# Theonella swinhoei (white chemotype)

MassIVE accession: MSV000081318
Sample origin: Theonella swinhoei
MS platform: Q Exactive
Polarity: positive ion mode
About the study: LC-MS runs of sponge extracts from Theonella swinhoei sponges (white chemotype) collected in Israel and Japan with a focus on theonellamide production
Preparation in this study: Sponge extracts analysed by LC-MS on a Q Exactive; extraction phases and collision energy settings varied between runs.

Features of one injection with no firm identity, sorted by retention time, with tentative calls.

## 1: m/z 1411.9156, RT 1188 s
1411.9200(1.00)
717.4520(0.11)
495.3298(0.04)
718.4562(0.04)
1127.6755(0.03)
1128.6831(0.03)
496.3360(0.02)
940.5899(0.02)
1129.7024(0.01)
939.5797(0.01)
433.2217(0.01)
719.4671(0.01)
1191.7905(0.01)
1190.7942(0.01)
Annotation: Ion formula probably C78H132NaO20+.

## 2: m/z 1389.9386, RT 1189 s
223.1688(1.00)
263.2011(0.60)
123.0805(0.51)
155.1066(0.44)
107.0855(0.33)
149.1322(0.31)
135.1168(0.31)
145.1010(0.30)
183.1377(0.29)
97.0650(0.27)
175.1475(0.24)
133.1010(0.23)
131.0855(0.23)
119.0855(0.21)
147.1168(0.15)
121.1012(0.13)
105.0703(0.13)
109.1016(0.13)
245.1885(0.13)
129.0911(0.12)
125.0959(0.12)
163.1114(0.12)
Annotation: Ion formula probably C78H133O20+.
Assigned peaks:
97.0650: C6H9O+
105.0703: C8H9+
107.0855: C8H11+
109.1016: C8H13+
119.0855: C9H11+
121.1012: C9H13+
125.0959: C8H13O+
129.0911: C7H13O2+
131.0855: C10H11+
133.1010: C10H13+
135.1168: C10H15+
145.1010: C11H13+
147.1168: C11H15+
149.1322: C11H17+
155.1066: C9H15O2+

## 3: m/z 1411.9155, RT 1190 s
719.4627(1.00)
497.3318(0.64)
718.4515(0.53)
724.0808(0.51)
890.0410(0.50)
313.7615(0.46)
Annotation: Ion formula probably C78H132NaO20+. This scan alone may not settle the call. Much of the strong signal is not assigned to this ion.

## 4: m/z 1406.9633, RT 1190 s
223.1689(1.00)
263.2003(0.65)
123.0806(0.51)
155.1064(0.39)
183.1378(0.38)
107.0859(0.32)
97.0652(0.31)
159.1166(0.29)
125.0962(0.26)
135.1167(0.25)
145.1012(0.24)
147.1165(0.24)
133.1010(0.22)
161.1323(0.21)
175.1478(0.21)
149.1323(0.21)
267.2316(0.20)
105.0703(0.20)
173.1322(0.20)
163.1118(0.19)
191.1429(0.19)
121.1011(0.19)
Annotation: Ion formula probably C78H136NO20+.
Assigned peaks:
97.0652: C6H9O+
105.0703: C8H9+
107.0859: C8H11+
121.1011: C9H13+
125.0962: C8H13O+
133.1010: C10H13+
135.1167: C10H15+
145.1012: C11H13+
147.1165: C11H15+
149.1323: C11H17+
155.1064: C9H15O2+
159.1166: C12H15+
161.1323: C12H17+
163.1118: C11H15O+
173.1322: C13H17+
183.1378: C11H19O2+
191.1429: C13H19O+

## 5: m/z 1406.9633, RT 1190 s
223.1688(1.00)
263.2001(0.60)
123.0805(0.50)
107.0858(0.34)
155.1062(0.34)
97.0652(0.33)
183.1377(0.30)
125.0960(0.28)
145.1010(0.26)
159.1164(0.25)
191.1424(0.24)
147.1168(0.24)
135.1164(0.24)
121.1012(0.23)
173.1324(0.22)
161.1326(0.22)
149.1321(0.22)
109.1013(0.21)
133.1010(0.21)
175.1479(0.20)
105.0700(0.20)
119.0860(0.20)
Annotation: Ion formula probably C78H136NO20+.
Assigned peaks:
97.0652: C6H9O+
105.0700: C8H9+
107.0858: C8H11+
109.1013: C8H13+
119.0860: C9H11+
121.1012: C9H13+
125.0960: C8H13O+
133.1010: C10H13+
135.1164: C10H15+
145.1010: C11H13+
147.1168: C11H15+
149.1321: C11H17+
161.1326: C12H17+
173.1324: C13H17+
175.1479: C13H19+

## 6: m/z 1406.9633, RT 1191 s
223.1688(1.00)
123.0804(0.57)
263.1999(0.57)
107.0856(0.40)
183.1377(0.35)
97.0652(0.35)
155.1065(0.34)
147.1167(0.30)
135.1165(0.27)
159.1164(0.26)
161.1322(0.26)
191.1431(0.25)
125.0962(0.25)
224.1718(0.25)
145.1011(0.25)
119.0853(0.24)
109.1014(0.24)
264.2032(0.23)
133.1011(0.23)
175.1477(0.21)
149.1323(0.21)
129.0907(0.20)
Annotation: Ion formula probably C78H136NO20+.
Assigned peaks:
97.0652: C6H9O+
107.0856: C8H11+
109.1014: C8H13+
119.0853: C9H11+
125.0962: C8H13O+
129.0907: C7H13O2+
133.1011: C10H13+
135.1165: C10H15+
145.1011: C11H13+
147.1167: C11H15+
149.1323: C11H17+
155.1065: C9H15O2+
161.1322: C12H17+
183.1377: C11H19O2+
191.1431: C13H19O+

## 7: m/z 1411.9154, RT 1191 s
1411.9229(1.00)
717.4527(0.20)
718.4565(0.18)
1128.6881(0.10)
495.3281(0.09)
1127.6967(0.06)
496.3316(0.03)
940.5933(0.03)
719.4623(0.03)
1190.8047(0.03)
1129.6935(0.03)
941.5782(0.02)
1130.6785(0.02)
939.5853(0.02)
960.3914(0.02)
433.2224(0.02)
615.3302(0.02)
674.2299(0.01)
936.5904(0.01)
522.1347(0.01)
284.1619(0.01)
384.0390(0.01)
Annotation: Ion formula probably C78H132NaO20+.

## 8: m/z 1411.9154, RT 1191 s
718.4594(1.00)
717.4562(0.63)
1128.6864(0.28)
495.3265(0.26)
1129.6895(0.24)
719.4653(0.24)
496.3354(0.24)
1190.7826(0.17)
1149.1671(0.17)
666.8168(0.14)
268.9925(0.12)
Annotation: Ion formula probably C78H132NaO20+. This scan alone may not settle the call. Much of the strong signal is not assigned to this ion.
